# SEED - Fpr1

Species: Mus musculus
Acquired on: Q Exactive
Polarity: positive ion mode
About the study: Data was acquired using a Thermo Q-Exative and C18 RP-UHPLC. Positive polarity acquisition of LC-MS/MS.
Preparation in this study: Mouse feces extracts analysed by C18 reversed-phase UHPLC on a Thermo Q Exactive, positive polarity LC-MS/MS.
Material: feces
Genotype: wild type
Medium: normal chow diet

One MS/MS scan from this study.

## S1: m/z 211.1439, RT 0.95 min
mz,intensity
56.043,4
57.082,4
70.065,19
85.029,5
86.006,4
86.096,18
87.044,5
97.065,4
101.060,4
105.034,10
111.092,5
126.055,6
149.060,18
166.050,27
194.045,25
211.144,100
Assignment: Tentative composition C11H19N2O2+.
